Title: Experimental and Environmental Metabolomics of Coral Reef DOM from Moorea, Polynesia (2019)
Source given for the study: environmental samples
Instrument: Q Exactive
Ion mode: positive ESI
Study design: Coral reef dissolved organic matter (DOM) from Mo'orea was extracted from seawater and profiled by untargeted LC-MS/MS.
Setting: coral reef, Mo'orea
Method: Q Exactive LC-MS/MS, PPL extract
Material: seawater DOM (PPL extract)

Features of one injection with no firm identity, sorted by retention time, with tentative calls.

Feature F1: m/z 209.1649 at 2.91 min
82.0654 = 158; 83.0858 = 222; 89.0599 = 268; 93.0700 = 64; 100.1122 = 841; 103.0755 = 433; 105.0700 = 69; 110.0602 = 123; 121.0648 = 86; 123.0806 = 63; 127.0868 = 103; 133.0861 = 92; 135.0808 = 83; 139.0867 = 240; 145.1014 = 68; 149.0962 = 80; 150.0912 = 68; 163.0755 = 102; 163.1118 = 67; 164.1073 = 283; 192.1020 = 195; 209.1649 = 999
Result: Ion formula C12H21N2O+; adduct and structure open. This scan alone may not settle the call.
Peak formulas, by exact mass: 209.1649 precursor | 164.1073 C10H14NO+ loss of C2H7N | 163.1118 C11H15O+ loss of CH6N2 | 150.0912 C9H12NO+ loss of C3H9N | 149.0962 C10H13O+ loss of C2H8N2 | 145.1014 C11H13+ loss of CH8N2O | 139.0867 C7H11N2O+ loss of C5H10 | 135.0808 C9H11O+ loss of C3H10N2 | 127.0868 C6H11N2O+ loss of C6H10 | 123.0806 C8H11O+ loss of C4H10N2 | 121.0648 C8H9O+ loss of C4H12N2 | 110.0602 C6H8NO+ loss of C6H13N | 105.0700 C8H9+ | 100.1122 C6H14N+ | 93.0700 C7H9+ | 83.0858 C6H11+ | 82.0654 C5H8N+

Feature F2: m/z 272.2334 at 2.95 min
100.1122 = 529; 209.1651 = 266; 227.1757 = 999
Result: Tentative composition C14H30N3O2+. This scan alone may not settle the call.
Peak formulas, by exact mass: 227.1757 C12H23N2O2+ loss of C2H7N | 209.1651 C12H21N2O+ loss of C2H9NO | 100.1122 C6H14N+

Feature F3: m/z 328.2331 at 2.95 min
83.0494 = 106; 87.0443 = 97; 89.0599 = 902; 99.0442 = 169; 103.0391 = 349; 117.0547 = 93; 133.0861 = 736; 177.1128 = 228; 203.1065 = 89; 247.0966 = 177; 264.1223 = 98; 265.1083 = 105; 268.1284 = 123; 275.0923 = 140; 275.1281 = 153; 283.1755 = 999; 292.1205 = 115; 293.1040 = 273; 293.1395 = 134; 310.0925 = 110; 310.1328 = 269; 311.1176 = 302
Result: C14H34NO7+; most likely C14H30O7 as [M+NH4]+. No structure assigned. This scan alone may not settle the call.
Peak formulas, by exact mass: 283.1755 C12H27O7+ loss of C2H7N | 177.1128 C8H17O4+ | 133.0861 C6H13O3+ | 117.0547 C5H9O3+ | 103.0391 C4H7O3+ | 99.0442 C5H7O2+ | 89.0599 C4H9O2+ | 87.0443 C4H7O2+ | 83.0494 C5H7O+

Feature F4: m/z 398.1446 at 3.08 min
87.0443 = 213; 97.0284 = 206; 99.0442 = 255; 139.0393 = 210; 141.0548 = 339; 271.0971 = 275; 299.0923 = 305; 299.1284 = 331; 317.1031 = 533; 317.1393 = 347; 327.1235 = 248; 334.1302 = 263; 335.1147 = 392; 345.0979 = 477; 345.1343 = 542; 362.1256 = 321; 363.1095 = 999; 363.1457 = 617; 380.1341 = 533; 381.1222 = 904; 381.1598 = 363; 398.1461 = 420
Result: Ion formula C18H24NO9+; adduct and structure open.
Peak formulas, by exact mass: 398.1461 precursor | 380.1341 C18H22NO8+ loss of H2O | 345.0979 C18H17O7+ loss of 2 H2O + NH3 | 317.1031 C17H17O6+ loss of CH7NO3 | 299.0923 C17H15O5+ loss of CH9NO4 | 271.0971 C16H15O4+ | 141.0548 C7H9O3+ | 139.0393 C7H7O3+ | 99.0442 C5H7O2+ | 97.0284 C5H5O2+ | 87.0443 C4H7O2+

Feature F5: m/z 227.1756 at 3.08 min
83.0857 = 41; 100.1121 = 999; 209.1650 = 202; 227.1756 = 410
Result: [M+H]+ of C12H22N2O2; best candidate, uncertain: 1,8-diazacyclotetradecane-2,7-dione, O=C1CCCCC(=O)NCCCCCCN1.
Chance of each structure for C12H22N2O2 [M+H]+: 1,8-diazacyclotetradecane-2,7-dione, O=C1CCCCC(=O)NCCCCCCN1, p=65% | something else, p=35%
Peak formulas, by exact mass: 227.1756 precursor | 209.1650 C12H21N2O+ loss of H2O | 100.1121 C6H14N+ | 83.0857 C6H11+

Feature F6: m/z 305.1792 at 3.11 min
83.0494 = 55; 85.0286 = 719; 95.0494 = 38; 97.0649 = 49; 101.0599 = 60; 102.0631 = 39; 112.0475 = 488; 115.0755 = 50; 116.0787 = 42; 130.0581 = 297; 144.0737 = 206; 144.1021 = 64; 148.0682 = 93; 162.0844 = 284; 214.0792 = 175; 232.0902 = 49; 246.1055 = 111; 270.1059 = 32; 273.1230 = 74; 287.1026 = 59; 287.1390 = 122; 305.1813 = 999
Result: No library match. No confident formula. Neutral losses: C3H9N to 246.1055. Small ions: 115.0755 C6H11O2+, 101.0599 C5H9O2+, 97.0649 C6H9O+, 95.0494 C6H7O+, 85.0286 C4H5O2+, 83.0494 C5H7O+.

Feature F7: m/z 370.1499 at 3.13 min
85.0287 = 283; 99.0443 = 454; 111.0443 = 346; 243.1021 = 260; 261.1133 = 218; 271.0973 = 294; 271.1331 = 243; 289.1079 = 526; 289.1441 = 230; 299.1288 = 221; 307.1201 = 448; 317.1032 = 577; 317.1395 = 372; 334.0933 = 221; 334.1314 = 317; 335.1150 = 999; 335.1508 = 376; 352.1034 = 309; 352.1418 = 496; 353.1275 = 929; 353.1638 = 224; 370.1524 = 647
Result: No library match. No confident formula. Small ions: 111.0443 C6H7O2+, 99.0443 C5H7O2+, 85.0287 C4H5O2+.

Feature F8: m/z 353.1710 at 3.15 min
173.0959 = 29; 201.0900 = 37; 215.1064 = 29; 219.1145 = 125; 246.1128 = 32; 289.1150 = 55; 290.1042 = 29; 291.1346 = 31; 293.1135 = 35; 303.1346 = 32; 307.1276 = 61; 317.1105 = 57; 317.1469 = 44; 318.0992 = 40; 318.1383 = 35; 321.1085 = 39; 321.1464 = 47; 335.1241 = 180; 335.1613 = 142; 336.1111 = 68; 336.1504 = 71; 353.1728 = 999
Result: Tentative composition C17H25N2O6+. This scan alone may not settle the call.

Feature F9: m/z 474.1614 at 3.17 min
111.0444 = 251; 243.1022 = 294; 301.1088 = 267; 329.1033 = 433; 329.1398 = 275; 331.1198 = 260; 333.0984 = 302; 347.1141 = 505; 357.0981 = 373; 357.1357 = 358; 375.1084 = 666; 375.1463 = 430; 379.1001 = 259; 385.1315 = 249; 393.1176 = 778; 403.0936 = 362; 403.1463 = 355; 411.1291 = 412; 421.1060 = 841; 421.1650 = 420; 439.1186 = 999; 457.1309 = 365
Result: Ion formula C20H28NO12+; adduct and structure open.
Peak formulas, by exact mass: 411.1291 C19H23O10+ loss of CH5NO2 | 403.1463 C17H25NO10+• | 393.1176 C19H21O9+ loss of CH7NO3 | 375.1084 C19H19O8+ loss of CH9NO4 | 357.0981 C19H17O7+ | 347.1141 C18H19O7+ | 333.0984 C17H17O7+ | 329.1398 C19H21O5+ | 329.1033 C18H17O6+ | 243.1022 C15H15O3+ | 111.0444 C6H7O2+

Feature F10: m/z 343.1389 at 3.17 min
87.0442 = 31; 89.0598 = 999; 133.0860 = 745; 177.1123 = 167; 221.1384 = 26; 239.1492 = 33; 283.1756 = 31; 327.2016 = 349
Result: Tentative composition C16H23O8+. This ion alone may not settle the call.
Peak formulas, by exact mass: 177.1123 C8H17O4+ | 133.0860 C6H13O3+ | 89.0598 C4H9O2+

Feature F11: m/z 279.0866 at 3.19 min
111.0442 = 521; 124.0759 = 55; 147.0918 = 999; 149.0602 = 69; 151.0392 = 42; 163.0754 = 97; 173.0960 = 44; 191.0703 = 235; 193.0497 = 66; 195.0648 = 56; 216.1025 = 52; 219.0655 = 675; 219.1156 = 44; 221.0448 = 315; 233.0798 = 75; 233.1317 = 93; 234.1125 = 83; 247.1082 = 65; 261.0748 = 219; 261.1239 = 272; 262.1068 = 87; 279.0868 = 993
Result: Tentative composition C14H15O6+.
Peak formulas, by exact mass: 279.0868 precursor | 221.0448 C11H9O5+ loss of C3H6O | 219.0655 C12H11O4+ loss of C2H4O2 | 195.0648 C10H11O4+ loss of C4H4O2 | 193.0497 C10H9O4+ loss of C4H6O2 | 191.0703 C11H11O3+ loss of C3H4O3 | 173.0960 C12H13O+ | 163.0754 C10H11O2+ | 151.0392 C8H7O3+ | 149.0602 C9H9O2+ | 111.0442 C6H7O2+

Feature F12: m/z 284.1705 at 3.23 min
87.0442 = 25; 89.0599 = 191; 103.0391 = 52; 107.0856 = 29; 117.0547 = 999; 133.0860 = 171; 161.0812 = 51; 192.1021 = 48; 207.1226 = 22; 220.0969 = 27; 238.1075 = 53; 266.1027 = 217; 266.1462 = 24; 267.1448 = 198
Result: [M+NH4]+ of C11H22O7; best candidate, uncertain: COC(=O)COCCOCCOCCOCCO. Class: Carboxylic acids and derivatives.
Chance of each structure for C11H22O7 [M+NH4]+: COC(=O)COCCOCCOCCOCCO, p=68% | something else, p=32%
Peak formulas, by exact mass: 267.1448 C11H23O7+ loss of NH3 | 133.0860 C6H13O3+ | 117.0547 C5H9O3+ | 103.0391 C4H7O3+ | 89.0599 C4H9O2+

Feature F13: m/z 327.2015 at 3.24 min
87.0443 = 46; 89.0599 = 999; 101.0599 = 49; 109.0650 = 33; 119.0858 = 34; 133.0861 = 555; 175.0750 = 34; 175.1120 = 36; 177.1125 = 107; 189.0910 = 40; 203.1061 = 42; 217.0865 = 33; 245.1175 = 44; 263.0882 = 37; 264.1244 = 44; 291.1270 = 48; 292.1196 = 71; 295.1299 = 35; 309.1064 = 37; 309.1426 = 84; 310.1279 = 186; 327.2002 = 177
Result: Tentatively heptaethylene glycol, OCCOCCOCCOCCOCCOCCOCCO or a related isomer (C14H30O8, [M+H]+).
Chance of each structure for C14H30O8 [M+H]+: heptaethylene glycol, OCCOCCOCCOCCOCCOCCOCCO, p=14% | something else, p=86%
Peak formulas, by exact mass: 327.2002 precursor | 177.1125 C8H17O4+ | 133.0861 C6H13O3+ | 101.0599 C5H9O2+ | 89.0599 C4H9O2+ | 87.0443 C4H7O2+

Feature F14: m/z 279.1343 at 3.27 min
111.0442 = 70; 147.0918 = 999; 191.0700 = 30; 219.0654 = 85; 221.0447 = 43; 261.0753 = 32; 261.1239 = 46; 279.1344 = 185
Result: [M+H]+ of C14H18N2O4; best candidate, uncertain: alpha-ribazole, Cc1cc2ncn(C3OC(CO)C(O)C3O)c2cc1C.
Chance of each structure for C14H18N2O4 [M+H]+: alpha-ribazole, Cc1cc2ncn(C3OC(CO)C(O)C3O)c2cc1C, p=68% | something else, p=32%
Peak formulas, by exact mass: 279.1344 precursor | 261.1239 C14H17N2O3+ loss of H2O | 219.0654 C12H11O4+ loss of C2H8N2 | 147.0918 C9H11N2+ | 111.0442 C6H7O2+

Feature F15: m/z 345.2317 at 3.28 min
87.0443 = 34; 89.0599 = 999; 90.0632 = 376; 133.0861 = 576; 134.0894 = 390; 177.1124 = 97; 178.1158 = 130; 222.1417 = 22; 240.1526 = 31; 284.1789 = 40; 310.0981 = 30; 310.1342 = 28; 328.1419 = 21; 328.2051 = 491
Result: [M+NH4]+ of C14H30O8; best candidate, uncertain: heptaethylene glycol, OCCOCCOCCOCCOCCOCCOCCO. The selected precursor is its M+1 isotope peak.

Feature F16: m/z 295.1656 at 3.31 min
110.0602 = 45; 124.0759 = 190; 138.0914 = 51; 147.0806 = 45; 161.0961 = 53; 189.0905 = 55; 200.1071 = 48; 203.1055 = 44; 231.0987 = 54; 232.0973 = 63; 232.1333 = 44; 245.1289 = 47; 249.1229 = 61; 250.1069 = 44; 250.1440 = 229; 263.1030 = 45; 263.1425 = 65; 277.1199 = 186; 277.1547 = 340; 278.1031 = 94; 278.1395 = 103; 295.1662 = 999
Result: C15H23N2O4+; most likely C15H22N2O4 as [M+H]+. No structure assigned. This scan alone may not settle the call.
Peak formulas, by exact mass: 295.1662 precursor | 278.1395 C15H20NO4+ loss of NH3 | 277.1547 C15H21N2O3+ loss of H2O | 250.1440 C14H20NO3+ loss of CH3NO | 250.1069 C13H16NO4+ loss of C2H7N | 249.1229 C13H17N2O3+ loss of C2H6O | 245.1289 C14H17N2O2+ loss of CH6O2 | 232.1333 C14H18NO2+ loss of CH5NO2 | 232.0973 C13H14NO3+ loss of C2H9NO | 200.1071 C13H14NO+ loss of C2H9NO3 | 189.0905 C12H13O2+ | 161.0961 C11H13O+ | 147.0806 C10H11O+ | 138.0914 C8H12NO+ | 124.0759 C7H10NO+ | 110.0602 C6H8NO+

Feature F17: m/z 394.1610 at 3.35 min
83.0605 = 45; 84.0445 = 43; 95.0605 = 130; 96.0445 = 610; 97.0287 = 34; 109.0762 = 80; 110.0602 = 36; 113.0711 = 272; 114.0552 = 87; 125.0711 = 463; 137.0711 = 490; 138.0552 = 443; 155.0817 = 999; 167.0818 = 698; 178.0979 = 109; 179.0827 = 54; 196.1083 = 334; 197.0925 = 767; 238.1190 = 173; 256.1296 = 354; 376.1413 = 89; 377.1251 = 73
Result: Tentative composition C18H24N3O7+.
Peak formulas, by exact mass: 256.1296 C11H18N3O4+ | 238.1190 C11H16N3O3+ | 197.0925 C9H13N2O3+ | 196.1083 C9H14N3O2+ | 179.0827 C9H11N2O2+ | 178.0979 C9H12N3O+ | 167.0818 C8H11N2O2+ | 155.0817 C7H11N2O2+ | 138.0552 C7H8NO2+ | 137.0711 C7H9N2O+ | 125.0711 C6H9N2O+ | 114.0552 C5H8NO2+ | 113.0711 C5H9N2O+ | 109.0762 C6H9N2+ | 96.0445 C5H6NO+ | 95.0605 C5H7N2+ | 84.0445 C4H6NO+ | 83.0605 C4H7N2+

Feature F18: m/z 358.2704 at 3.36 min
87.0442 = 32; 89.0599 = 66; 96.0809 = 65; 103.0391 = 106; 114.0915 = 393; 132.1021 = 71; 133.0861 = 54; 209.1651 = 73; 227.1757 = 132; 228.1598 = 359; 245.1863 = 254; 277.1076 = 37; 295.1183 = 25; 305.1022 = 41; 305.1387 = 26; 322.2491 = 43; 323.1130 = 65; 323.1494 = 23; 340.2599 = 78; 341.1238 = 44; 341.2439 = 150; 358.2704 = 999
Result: [M+H]+ of C18H35N3O4; best candidate, uncertain: 6-[6-(6-aminohexanoylamino)hexanoylamino]hexanoic acid, NCCCCCC(=O)NCCCCCC(=O)NCCCCCC(=O)O.
Chance of each structure for C18H35N3O4 [M+H]+: 6-[6-(6-aminohexanoylamino)hexanoylamino]hexanoic acid, NCCCCCC(=O)NCCCCCC(=O)NCCCCCC(=O)O, p=68% | something else, p=32%
Peak formulas, by exact mass: 358.2704 precursor | 341.2439 C18H33N2O4+ loss of NH3 | 340.2599 C18H34N3O3+ loss of H2O | 322.2491 C18H32N3O2+ loss of 2 H2O | 245.1863 C12H25N2O3+ | 228.1598 C12H22NO3+ | 227.1757 C12H23N2O2+ | 209.1651 C12H21N2O+ | 132.1021 C6H14NO2+ | 114.0915 C6H12NO+ | 103.0391 C4H7O3+ | 96.0809 C6H10N+ | 87.0442 C4H7O2+

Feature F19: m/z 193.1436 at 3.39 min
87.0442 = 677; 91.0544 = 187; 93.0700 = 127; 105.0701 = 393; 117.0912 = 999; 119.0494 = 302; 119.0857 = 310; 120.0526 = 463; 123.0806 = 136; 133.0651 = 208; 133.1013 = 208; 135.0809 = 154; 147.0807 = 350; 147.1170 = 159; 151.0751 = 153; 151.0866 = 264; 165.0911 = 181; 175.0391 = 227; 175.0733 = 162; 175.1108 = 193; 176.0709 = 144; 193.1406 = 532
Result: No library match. No confident formula. Small ions: 117.0912 C6H13O2+.

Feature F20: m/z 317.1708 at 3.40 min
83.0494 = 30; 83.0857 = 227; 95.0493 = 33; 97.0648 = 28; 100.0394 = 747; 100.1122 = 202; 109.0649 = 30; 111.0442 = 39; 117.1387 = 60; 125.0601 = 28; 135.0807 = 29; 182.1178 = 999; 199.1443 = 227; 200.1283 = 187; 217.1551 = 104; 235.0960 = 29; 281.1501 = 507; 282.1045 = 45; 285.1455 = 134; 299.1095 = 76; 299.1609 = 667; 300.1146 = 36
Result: [M+H]+ of C14H24N2O6, probably O=C(O)CCC(=O)NCCCCCCNC(=O)CCC(=O)O. Class: Carboxylic acids and derivatives.
Chance of each structure for C14H24N2O6 [M+H]+: O=C(O)CCC(=O)NCCCCCCNC(=O)CCC(=O)O, p=70% | something else, p=30%
Peak formulas, by exact mass: 299.1609 C14H23N2O5+ loss of H2O | 285.1455 C13H21N2O5+ loss of CH4O | 281.1501 C14H21N2O4+ loss of 2 H2O | 217.1551 C10H21N2O3+ from *NCCCCCCNC(=O)CCC(=O)O | 200.1283 C10H18NO3+ from *CCCCCCNC(=O)CCC(=O)O | 199.1443 C10H19N2O2+ | 182.1178 C10H16NO2+ | 117.1387 C6H17N2+ | 100.1122 C6H14N+ | 100.0394 C4H6NO2+ | 83.0857 C6H11+

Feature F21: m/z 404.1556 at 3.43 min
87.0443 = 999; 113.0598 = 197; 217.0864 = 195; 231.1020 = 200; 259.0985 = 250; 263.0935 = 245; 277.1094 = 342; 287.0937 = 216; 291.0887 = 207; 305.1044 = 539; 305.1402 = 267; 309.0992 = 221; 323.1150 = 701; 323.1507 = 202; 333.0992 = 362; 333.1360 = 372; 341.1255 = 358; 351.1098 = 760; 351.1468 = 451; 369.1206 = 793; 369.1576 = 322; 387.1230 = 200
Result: Tentative composition C17H26NO10+. This ion alone may not settle the call.

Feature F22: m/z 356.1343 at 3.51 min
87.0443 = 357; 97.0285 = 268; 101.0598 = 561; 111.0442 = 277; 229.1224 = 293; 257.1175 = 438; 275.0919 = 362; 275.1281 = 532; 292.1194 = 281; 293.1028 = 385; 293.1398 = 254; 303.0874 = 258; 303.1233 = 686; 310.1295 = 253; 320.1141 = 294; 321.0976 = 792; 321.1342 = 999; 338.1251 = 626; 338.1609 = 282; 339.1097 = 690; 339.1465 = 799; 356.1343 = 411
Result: Tentative composition C16H22NO8+.
Peak formulas, by exact mass: 356.1343 precursor | 338.1251 C16H20NO7+ loss of H2O | 321.0976 C16H17O7+ loss of H2O + NH3 | 320.1141 C16H18NO6+ loss of 2 H2O | 310.1295 C15H20NO6+ loss of CH2O2 | 303.0874 C16H15O6+ loss of 2 H2O + NH3 | 293.1028 C15H17O6+ loss of CH5NO2 | 292.1194 C15H18NO5+ loss of CH2O2 + H2O | 275.0919 C15H15O5+ loss of CH7NO3 | 229.1224 C15H17O2+ | 111.0442 C6H7O2+ | 101.0598 C5H9O2+ | 97.0285 C5H5O2+ | 87.0443 C4H7O2+
